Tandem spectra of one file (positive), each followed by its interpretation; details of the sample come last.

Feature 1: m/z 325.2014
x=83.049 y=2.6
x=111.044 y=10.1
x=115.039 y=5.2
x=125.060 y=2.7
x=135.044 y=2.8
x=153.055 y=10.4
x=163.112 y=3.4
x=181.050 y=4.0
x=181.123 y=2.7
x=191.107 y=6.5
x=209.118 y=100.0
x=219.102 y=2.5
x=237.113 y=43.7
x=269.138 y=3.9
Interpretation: C18H29O5+; most likely C18H28O5 as [M+H]+. No structure assigned. Retention 583 s.
Peak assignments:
- 237.113 C13H17O4+ (C5H12O lost)
- 209.118 C12H17O3+
- 191.107 C12H15O2+
- 181.050 C9H9O4+
- 153.055 C8H9O3+
- 115.039 C5H7O3+
- 111.044 C6H7O2+

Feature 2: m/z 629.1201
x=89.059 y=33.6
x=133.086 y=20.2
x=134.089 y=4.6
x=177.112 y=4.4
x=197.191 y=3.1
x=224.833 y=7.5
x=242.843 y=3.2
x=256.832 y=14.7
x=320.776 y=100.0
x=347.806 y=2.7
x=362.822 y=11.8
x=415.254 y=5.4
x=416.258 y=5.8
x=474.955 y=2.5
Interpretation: Likely inorganic or metal-containing ion. Retention 586 s.

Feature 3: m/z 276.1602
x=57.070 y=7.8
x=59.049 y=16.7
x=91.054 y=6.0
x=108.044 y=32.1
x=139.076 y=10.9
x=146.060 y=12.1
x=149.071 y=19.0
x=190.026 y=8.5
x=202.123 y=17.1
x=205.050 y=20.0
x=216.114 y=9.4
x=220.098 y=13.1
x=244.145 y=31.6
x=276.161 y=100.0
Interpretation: Mass differences fit C4H8 to 220.098. Small ions: 108.044 C6H6NO+, 91.054 C7H7+, 59.049 C3H7O+, 57.070 C4H9+. Possible markers: 91.054 (benzyl or tropylium). Retention 587 s.

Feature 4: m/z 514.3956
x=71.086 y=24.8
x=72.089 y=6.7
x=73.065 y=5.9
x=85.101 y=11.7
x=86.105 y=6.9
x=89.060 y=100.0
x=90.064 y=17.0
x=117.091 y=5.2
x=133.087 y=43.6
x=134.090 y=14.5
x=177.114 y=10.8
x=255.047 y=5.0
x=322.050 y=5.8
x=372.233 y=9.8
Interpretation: Tentatively CCCCCCCCCOCCOCCOCCOCCOCCOCCOCCOCCO (C25H52O9, [M+NH4]+). Class: Organooxygen compounds. This scan alone may not settle the call. Retention 589 s.
Peak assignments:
- 177.114 C11H15NO+•
- 117.091 C6H13O2+
- 89.060 C4H9O2+
- 85.101 C6H13+
- 73.065 C4H9O+
- 71.086 C5H11+
Chance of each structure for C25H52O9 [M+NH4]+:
- CCCCCCCCCOCCOCCOCCOCCOCCOCCOCCOCCO 0.59
- something else 0.41

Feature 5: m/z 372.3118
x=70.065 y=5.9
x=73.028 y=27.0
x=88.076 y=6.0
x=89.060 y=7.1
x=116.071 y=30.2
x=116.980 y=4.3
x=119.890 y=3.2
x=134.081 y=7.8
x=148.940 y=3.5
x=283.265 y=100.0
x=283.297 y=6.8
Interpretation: Ion formula C21H42NO4+; adduct and structure open. Retention 589 s.

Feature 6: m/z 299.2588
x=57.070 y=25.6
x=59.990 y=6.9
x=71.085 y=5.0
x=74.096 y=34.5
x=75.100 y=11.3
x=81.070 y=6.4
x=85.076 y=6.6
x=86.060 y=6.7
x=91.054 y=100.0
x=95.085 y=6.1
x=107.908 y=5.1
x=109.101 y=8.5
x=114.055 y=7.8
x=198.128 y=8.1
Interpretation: Likely the lipid MG 15:0 (C18H36O4, [M+H-H2O]+). This scan alone may not settle the call. Retention 594 s.
Peak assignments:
- 109.101 C8H13+
- 95.085 C7H11+
- 91.054 C7H7+
- 81.070 C6H9+
- 71.085 C5H11+
- 57.070 C4H9+

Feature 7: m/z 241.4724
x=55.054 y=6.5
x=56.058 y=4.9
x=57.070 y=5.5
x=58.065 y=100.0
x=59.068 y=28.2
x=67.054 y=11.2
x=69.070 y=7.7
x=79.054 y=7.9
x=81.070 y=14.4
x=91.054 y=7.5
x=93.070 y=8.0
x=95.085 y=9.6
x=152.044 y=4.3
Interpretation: No annotation. Retention 585 s.

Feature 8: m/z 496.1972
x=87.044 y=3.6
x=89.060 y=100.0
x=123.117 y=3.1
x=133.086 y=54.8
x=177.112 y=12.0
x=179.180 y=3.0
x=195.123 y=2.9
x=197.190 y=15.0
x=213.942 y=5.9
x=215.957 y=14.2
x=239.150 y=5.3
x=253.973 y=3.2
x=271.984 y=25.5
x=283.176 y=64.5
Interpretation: Small ions: 133.086 C6H13O3+, 89.060 C4H9O2+. Possible markers: 133.086 (polyethylene glycol unit), 89.060 (polyethylene glycol unit). Retention 593 s.

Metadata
Sample origin: Escherichia coli
MS platform: Orbitrap ID-X
Preparation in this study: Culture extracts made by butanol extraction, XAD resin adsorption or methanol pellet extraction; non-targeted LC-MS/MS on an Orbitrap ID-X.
Extract: methanol pellet extraction
Medium: M9
Method: Orbitrap ID-X LC-MS/MS
Study: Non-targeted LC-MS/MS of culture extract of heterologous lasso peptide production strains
